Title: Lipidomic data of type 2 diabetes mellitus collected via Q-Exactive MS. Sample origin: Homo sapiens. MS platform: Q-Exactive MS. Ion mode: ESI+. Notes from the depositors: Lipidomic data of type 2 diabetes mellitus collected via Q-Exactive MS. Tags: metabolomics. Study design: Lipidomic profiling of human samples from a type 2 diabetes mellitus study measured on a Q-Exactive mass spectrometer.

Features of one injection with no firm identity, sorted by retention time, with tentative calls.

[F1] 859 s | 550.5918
strong (>30%): 550.592 [C37H76NO+ (precursor)]
medium (5-30%): 57.071 [C4H9+] 71.086 [C5H11+] 81.070 [C6H9+] 85.102 [C6H13+] 95.086 [C7H11+] 267.268
weak (<5%): 55.055 67.055 [C5H7+] 69.071 [C5H9+] 83.086 [C6H11+] 85.065 [C5H9O+] 97.102 [C7H13+] 109.101 [C8H13+] 111.117 [C8H15+] 123.117 [C9H15+] 137.132 268.272 284.331 295.299
What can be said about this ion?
Composition C37H76NO+; not identified further.

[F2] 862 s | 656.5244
strong (>30%): 67.055 [C5H7+] 81.071 [C6H9+] 95.086 [C7H11+] 337.274
medium (5-30%): 69.071 [C5H9+] 79.055 [C6H7+] 91.055 [C7H7+] 93.070 [C7H9+] 105.071 [C8H9+] 107.086 [C8H11+] 109.102 [C8H13+] 117.070 [C9H9+] 119.086 [C9H11+] 131.086 [C10H11+] 133.101 [C10H13+] 145.101 [C11H13+] 161.133 [C12H17+] 201.164 [C15H21+] 267.209 285.222 [C20H29O+] 335.258 359.257
Identity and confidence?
Composition C41H70NO5+; not identified further. Likely class: Glycerolipids.

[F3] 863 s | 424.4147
strong (>30%): 424.414 [C27H54NO2+ (precursor)]
medium (5-30%): 57.071 [C4H9+] 58.066 [C3H8N+] 60.045 [C2H6NO+] 71.050 [C4H7O+] 71.086 [C5H11+] 85.102 [C6H13+] 336.362 354.370
weak (<5%): 69.070 [C5H9+] 70.066 [C4H8N+] 83.086 [C6H11+] 84.081 [C5H10N+] 92.017 92.024 100.076 [C5H10NO+] 116.071 [C5H10NO2+] 144.101 [C7H14NO2+] 324.364 [C22H46N+ loss of C5H8O2] 338.378 364.394 394.404 [C26H52NO+ loss of CH2O]
What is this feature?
Ion formula probably C27H54NO2+. This ion alone may not settle the call.

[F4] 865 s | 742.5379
strong (>30%): 81.070 [C6H9+] 95.086 [C7H11+] 184.073 [C5H15NO4P+] 601.519
medium (5-30%): 67.055 [C5H7+] 69.071 [C5H9+] 79.055 [C6H7+] 83.086 [C6H11+] 86.097 [C5H12N+] 93.070 [C7H9+] 97.102 [C7H13+] 107.086 [C8H11+] 109.102 [C8H13+] 121.101 [C9H13+] 123.117 [C9H15+] 125.000 [C2H6O4P+] 135.117 [C10H15+] 602.522
weak (<5%): 55.055 [C4H7+] 91.055 [C7H7+] 265.253 306.279
What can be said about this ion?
Composition C41H77NO8P+; not identified further. Likely class: Glycerophospholipids.

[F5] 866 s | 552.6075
strong (>30%): 552.608 [C37H78NO+ (precursor)]
medium (5-30%): 58.066 [C3H8N+] 69.071 [C5H9+] 534.598 [C37H76N+ loss of H2O]
weak (<5%): 55.055 [C4H7+] 57.071 [C4H9+] 67.055 71.086 [C5H11+] 81.071 83.086 [C6H11+] 85.102 [C6H13+] 95.086 [C7H11+] 97.102 [C7H13+] 111.117 [C8H15+] 282.317 [C19H40N+] 284.331 296.332 [C20H42N+] 535.602
What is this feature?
C37H78NO+; most likely C37H77NO as [M+H]+. No structure assigned.
Chance of each structure for C37H77NO [M+H]+: 0.12 CCCCCCCCCCCCCCCCCCN(C)CC(O)CCCCCCCCCCCCCCCC (in silico); 0.88 something else

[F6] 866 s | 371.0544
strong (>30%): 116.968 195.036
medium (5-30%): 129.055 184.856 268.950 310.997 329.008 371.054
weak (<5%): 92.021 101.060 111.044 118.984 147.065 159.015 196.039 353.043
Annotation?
Reads as metal adduct ion.

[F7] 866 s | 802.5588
strong (>30%): 184.073 [C5H15NO4P+]
medium (5-30%): 67.055 [C5H7+] 71.086 [C5H11+] 81.071 [C6H9+] 86.097 [C5H12N+] 95.086 [C7H11+] 102.055 [C4H8NO2+] 125.000 [C2H6O4P+] 185.077 603.534
weak (<5%): 57.071 [C4H9+] 60.082 69.071 85.102 92.021 93.070 97.102 109.102 [C8H13+] 186.078 520.340 521.342 604.538
Which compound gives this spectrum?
C43H81NO10P+; most likely C43H80NO10P as [M+H]+. No structure assigned. Likely class: Glycerophospholipids. This scan alone may not settle the call.
Chance of each structure for C43H80NO10P [M+H]+: 0.30 CCCCCC=CCC=CCCCCCCCC(=O)OC(COC(=O)CCCCCCCCCCCCCCCCC)COP(=O)(O)OCCNCC(=O)O; 0.06 CCCCCCCCC=CCCCCCCCC(=O)OCC(COP(=O)(O)OCC(NC)C(=O)O)OC(=O)CCCCCCCC=CCCCCCCCC; 0.03 CCCCCCCCC=CCCCCCCCC(=O)OCC(COP(=O)(O)OC(C)C(N)C(=O)O)OC(=O)CCCCCCCC=CCCCCCCCC; 0.03 CCCCCCCCC=CCCCCCCCC(=O)OCC(COP(=O)(O)OCC(N)C(=O)OC)OC(=O)CCCCCCCC=CCCCCCCCC; 0.58 something else

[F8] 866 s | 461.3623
strong (>30%): 57.071 [C4H9+] 71.086 [C5H11+] 85.102 [C6H13+] 149.023 [C8H5O3+]
medium (5-30%): 99.117 [C7H15+] 141.164 [C10H21+]
weak (<5%): 83.086 97.101 143.014 256.790 458.485
What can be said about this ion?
Tentatively CC(C)CCCCCCCCOC(=O)c1ccccc1C(=O)OCCCCCCCC(C)C or a related isomer (C29H48O4, [M+H]+). Likely class: Benzene and substituted derivatives.
Chance of each structure for C29H48O4 [M+H]+: 0.16 CC(C)CCCCCCCCOC(=O)c1ccccc1C(=O)OCCCCCCCC(C)C; 0.08 1-O-decyl 2-O-undecyl benzene-1,2-dicarboxylate, CCCCCCCCCCCOC(=O)c1ccccc1C(=O)OCCCCCCCCCC; 0.05 CC(C)CCCCCCCCCCOC(=O)c1ccccc1C(=O)OCCCCCC(C)C; 0.04 1-O-decyl 2-O-(9-methyldecyl) benzene-1,2-dicarboxylate, CCCCCCCCCCOC(=O)c1ccccc1C(=O)OCCCCCCCCC(C)C; 0.03 2-O-(8-methylnonyl) 1-O-undecyl benzene-1,2-dicarboxylate, CCCCCCCCCCCOC(=O)c1ccccc1C(=O)OCCCCCCCC(C)C; 0.64 something else

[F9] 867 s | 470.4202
strong (>30%): 73.065 [C4H9O+] 142.123 [C8H16NO+] 394.404 470.420 [C28H56NO4+ (precursor)]
medium (5-30%): 57.071 [C4H9+] 60.045 [C2H6NO+] 70.066 [C4H8N+] 71.086 [C5H11+] 99.081 [C6H11O+] 308.331 326.342 [C21H44NO+ loss of C7H12O3] 395.406
weak (<5%): 58.066 69.071 [C5H9+] 74.061 84.081 [C5H10N+] 85.102 [C6H13+] 92.023 114.092 128.107 [C7H14NO+] 310.345 324.363 [C22H46N+ loss of C6H10O4]
Best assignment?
C28H56NO4+; most likely C28H55NO4 as [M+H]+. No structure assigned.

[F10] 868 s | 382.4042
strong (>30%): 382.404 [C25H52NO+ (precursor)]
medium (5-30%): 74.061 [C3H8NO+]
weak (<5%): 56.050 [C3H6N+] 57.071 [C4H9+] 71.086 [C5H11+] 85.102 [C6H13+] 92.020 340.392
What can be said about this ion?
Tentatively N-docosyl-N-methylacetamide, CCCCCCCCCCCCCCCCCCCCCCN(C)C(C)=O or a related isomer (C25H51NO, [M+H]+). Likely class: Carboxylic acids and derivatives.
Chance of each structure for C25H51NO [M+H]+: 0.69 N-docosyl-N-methylacetamide, CCCCCCCCCCCCCCCCCCCCCCN(C)C(C)=O; 0.31 something else

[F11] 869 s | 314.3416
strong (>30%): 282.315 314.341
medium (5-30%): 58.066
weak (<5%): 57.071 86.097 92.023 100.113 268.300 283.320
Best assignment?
Composition C20H44NO+; not identified further.

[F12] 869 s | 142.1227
strong (>30%): 58.066 [C3H8N+ loss of C5H8O] 84.081 [C5H10N+ loss of C3H6O] 142.122 [C8H16NO+ (precursor)]
weak (<5%): 71.061 72.045 83.086 85.085
What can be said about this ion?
C8H16NO+; most likely C8H15NO as [M+H]+. No structure assigned.

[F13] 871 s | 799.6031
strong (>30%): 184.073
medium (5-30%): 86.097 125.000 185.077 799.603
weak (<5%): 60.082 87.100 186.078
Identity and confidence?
Ion formula probably C45H85NO8P+.

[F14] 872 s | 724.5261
strong (>30%): 361.273 364.261 [C22H36O4+•]
medium (5-30%): 67.055 [C5H7+] 69.071 [C5H9+] 79.055 [C6H7+] 81.070 [C6H9+] 91.055 [C7H7+] 93.070 [C7H9+] 95.086 [C7H11+] 97.065 [C6H9O+] 105.070 [C8H9+] 107.086 [C8H11+] 117.070 [C9H9+] 119.086 [C9H11+] 121.101 [C9H13+] 129.055 [C6H9O3+] 131.086 [C10H11+] 133.101 [C10H13+] 203.179 [C15H23+] 266.284 [C18H36N+] 362.277 583.509 [C39H67O3+ loss of C2H8NO4P]
Annotation?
Composition C41H75NO7P+; not identified further. Likely class: Glycerophospholipids.

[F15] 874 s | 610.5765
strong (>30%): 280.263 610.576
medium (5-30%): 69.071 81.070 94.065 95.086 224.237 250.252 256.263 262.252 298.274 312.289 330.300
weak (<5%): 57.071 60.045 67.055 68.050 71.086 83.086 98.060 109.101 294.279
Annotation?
Ion formula probably C38H76NO4+.
